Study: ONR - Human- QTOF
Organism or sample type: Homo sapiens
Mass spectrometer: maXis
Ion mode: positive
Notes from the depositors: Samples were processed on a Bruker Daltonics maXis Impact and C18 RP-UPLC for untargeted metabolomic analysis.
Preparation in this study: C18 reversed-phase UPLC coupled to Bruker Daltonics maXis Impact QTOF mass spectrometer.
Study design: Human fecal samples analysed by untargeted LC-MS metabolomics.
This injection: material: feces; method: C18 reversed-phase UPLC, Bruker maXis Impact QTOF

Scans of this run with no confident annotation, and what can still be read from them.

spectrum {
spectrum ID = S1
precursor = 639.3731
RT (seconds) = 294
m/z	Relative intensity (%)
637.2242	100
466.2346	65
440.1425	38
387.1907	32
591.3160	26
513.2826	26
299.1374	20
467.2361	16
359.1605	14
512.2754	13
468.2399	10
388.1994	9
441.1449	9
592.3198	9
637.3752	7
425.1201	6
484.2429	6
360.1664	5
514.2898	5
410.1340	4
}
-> Likely formula C35H50N4O7 ([M+H]+, ion C35H51N4O7+). Class: Tetrapyrroles and derivatives. This scan alone may not settle the call. (p = 0.87).
Peaks:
591.3160 C33H43N4O6+ loss of C2H8O
514.2898 C28H40N3O6+
513.2826 C30H41O7+
512.2754 C28H38N3O6+
484.2429 C26H34N3O6+
440.1425 C22H22N3O7+
410.1340 C21H20N3O6+
388.1994 C24H26N3O2+
387.1907 C21H27N2O5+
359.1605 C19H23N2O5+
299.1374 C17H19N2O3+

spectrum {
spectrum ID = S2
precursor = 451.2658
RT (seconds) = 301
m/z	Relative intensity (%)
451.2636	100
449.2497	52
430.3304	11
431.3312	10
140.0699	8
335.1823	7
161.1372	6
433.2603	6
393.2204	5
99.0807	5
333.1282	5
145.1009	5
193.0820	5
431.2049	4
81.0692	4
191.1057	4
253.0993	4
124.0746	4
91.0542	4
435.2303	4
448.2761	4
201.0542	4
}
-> Low-mass fragments fit 145.1009 C11H13+, 99.0807 C6H11O+, 91.0542 C7H7+, 81.0692 C6H9+.

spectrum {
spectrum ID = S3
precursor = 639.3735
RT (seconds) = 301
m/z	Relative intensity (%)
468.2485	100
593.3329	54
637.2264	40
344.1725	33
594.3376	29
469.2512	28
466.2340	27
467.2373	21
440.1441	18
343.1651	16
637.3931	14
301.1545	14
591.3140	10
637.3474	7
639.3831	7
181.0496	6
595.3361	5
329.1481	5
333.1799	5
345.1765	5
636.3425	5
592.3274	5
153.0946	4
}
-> Likely formula C35H50N4O7 ([M+H]+, ion C35H51N4O7+). Class: Tetrapyrroles and derivatives. This scan alone may not settle the call. (p = 0.85).
Peaks:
594.3376 C33H46N4O6+•
593.3329 C33H45N4O6+ loss of C2H6O
591.3140 C33H43N4O6+ loss of C2H8O
468.2485 C26H34N3O5+
440.1441 C22H22N3O7+
344.1725 C19H24N2O4+•
343.1651 C19H23N2O4+
333.1799 C18H25N2O4+
329.1481 C18H21N2O4+
301.1545 C17H21N2O3+

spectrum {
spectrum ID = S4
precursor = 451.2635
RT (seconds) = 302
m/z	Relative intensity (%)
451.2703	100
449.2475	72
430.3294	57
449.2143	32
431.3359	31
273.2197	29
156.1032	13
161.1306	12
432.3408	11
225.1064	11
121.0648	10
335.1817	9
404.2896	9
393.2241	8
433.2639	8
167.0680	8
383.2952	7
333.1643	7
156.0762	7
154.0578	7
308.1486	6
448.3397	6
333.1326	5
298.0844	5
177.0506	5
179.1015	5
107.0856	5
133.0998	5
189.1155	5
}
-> Low-mass fragments fit 156.0762 C6H10N3O2+, 121.0648 C8H9O+, 107.0856 C8H11+.

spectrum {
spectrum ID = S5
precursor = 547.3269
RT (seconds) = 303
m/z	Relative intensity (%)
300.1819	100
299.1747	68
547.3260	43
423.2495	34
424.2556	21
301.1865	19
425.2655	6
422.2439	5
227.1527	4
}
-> Likely formula C32H42N4O4 ([M+H]+, ion C32H43N4O4+). (p = 0.79).
Peaks:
547.3260 precursor
423.2495 C25H33N3O3+•
422.2439 C25H32N3O3+
300.1819 C18H24N2O2+•
299.1747 C18H23N2O2+
227.1527 C15H19N2+

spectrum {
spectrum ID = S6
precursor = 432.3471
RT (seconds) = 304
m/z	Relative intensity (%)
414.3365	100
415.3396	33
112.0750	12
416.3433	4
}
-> Tentatively CC1CNC2C(C)C3C(CC4C5CCC6CC(O)CCC6(C)C5CCC43C)OC2(O)C1 or a related isomer (C27H45NO3, [M+H]+). Class: Steroids and steroid derivatives. (p = 0.51).
Peaks:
414.3365 C27H44NO2+ loss of H2O
112.0750 C6H10NO+
Structure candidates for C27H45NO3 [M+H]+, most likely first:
35% CC1CNC2C(C)C3C(CC4C5CCC6CC(O)CCC6(C)C5CCC43C)OC2(O)C1
6% CC1CNC2(CC1O)OC1CC3C4CCC5CC(O)CCC5(C)C4CCC3(C)C1C2C
3% Peimine, CC1CCC2N(C1)CC1C3CC4C(CC(O)C5CC(O)CCC54C)C3CCC1C2(C)O
56% not listed

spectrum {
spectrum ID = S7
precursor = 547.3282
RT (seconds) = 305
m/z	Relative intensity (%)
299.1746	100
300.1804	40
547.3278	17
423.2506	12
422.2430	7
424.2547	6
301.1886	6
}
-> Likely formula C32H42N4O4 ([M+H]+, ion C32H43N4O4+). (p = 0.80).
Peaks:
547.3278 precursor
422.2430 C25H32N3O3+
299.1746 C18H23N2O2+

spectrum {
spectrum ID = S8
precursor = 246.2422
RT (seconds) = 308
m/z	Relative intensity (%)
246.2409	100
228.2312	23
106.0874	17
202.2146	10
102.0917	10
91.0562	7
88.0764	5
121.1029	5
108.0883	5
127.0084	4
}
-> Composition C14H32NO2+; not identified further. This scan alone may not settle the call.

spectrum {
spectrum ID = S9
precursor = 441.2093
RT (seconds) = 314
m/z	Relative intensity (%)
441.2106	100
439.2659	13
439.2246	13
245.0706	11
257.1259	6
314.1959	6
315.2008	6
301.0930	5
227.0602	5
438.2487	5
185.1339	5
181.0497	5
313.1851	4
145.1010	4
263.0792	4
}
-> Composition C20H34NaO9+; not identified further. This scan alone may not settle the call.

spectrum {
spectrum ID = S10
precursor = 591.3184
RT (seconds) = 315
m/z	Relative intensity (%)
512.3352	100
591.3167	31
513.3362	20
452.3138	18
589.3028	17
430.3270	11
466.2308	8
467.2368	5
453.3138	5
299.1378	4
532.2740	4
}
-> Tentative composition C33H43N4O6+. This ion alone may not settle the call. Much of the strong signal is not assigned to this ion.

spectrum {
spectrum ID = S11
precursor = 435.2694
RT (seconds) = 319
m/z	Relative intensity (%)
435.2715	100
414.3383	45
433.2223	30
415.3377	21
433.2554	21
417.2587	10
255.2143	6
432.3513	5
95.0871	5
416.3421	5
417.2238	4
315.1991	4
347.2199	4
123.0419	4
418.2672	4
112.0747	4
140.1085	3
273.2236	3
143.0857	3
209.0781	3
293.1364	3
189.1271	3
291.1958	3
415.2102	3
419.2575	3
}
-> Precursor loses H2O to 417.2587. Low-mass fragments fit 143.0857 C11H11+.

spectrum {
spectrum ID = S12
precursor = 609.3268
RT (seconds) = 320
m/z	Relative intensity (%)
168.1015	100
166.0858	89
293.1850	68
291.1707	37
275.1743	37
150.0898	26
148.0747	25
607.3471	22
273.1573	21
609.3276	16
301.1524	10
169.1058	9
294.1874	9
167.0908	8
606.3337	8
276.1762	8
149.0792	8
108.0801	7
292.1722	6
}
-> Likely formula C33H44N4O7 ([M+H]+, ion C33H45N4O7+). Class: Tetrapyrroles and derivatives. (p = 0.87).
Peaks:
609.3276 precursor
301.1524 C17H21N2O3+
293.1850 C16H25N2O3+
291.1707 C16H23N2O3+
275.1743 C16H23N2O2+
168.1015 C9H14NO2+
166.0858 C9H12NO2+
150.0898 C7H10N4+•
148.0747 C9H10NO+
108.0801 C7H10N+
Structure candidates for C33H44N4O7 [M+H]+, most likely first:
10% CCC1=C(C)C(Cc2[nH]c(Cc3[nH]c(CC4NC(=O)C(C)=C4CCO)c(C)c3CCC(=O)O)c(CCC(=O)O)c2C)NC1=O
90% not listed

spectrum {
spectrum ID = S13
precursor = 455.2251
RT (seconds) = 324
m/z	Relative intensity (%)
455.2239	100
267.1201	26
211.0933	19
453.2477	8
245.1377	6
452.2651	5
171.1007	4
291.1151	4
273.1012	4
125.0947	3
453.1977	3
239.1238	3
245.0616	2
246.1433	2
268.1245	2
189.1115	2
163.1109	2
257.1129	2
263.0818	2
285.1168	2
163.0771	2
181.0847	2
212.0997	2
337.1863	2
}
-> Tentative composition C21H36NaO9+.
Peaks:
455.2239 precursor
337.1863 C15H29O8+
285.1168 C10H21O9+
267.1201 C12H20NaO5+
245.1377 C12H21O5+
245.0616 C8H14NaO7+
239.1238 C11H20NaO4+
211.0933 C9H16NaO4+
189.1115 C9H17O4+
181.0847 C10H13O3+
171.1007 C9H15O3+
163.1109 C11H15O+

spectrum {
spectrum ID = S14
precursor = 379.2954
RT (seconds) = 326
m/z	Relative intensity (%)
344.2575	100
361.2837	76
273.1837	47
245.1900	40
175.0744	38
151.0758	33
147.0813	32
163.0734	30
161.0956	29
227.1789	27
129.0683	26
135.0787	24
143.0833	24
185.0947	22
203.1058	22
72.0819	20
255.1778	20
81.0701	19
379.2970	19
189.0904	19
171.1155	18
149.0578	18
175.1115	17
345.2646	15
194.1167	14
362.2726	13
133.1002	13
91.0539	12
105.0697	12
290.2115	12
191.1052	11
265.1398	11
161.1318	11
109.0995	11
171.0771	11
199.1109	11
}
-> Tentative composition C22H39N2O3+. (p = 0.54).
Peaks:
379.2970 precursor
361.2837 C22H37N2O2+ loss of H2O
345.2646 C22H35NO2+•
344.2575 C22H34NO2+ loss of H2O + NH3
290.2115 C18H28NO2+ loss of C4H11NO
245.1900 C17H25O+
203.1058 C13H15O2+
199.1109 C14H15O+
194.1167 C11H16NO2+
191.1052 C12H15O2+
189.0904 C12H13O2+
185.0947 C13H13O+
175.1115 C12H15O+
175.0744 C11H11O2+
171.1155 C13H15+
161.1318 C12H17+
161.0956 C11H13O+
151.0758 C9H11O2+
133.1002 C10H13+
105.0697 C8H9+
91.0539 C7H7+
81.0701 C6H9+

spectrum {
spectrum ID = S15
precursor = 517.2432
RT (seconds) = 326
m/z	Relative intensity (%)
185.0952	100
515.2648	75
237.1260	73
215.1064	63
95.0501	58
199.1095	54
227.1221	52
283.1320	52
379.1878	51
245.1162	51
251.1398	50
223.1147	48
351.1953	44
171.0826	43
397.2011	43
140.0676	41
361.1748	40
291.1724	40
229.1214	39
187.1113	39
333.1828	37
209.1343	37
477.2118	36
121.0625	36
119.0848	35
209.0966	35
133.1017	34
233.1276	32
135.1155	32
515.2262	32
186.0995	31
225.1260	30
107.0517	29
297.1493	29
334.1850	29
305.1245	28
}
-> Tentative composition C28H37O9+. (p = 0.84).
Peaks:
477.2118 C25H33O9+ loss of C3H4
397.2011 C24H29O5+
379.1878 C24H27O4+
351.1953 C23H27O3+
333.1828 C23H25O2+
297.1493 C19H21O3+
291.1724 C21H23O+
283.1320 C18H19O3+
245.1162 C15H17O3+
237.1260 C17H17O+
229.1214 C15H17O2+
225.1260 C16H17O+
215.1064 C14H15O2+
209.0966 C15H13O+
187.1113 C13H15O+
185.0952 C13H13O+
133.1017 C10H13+
119.0848 C9H11+
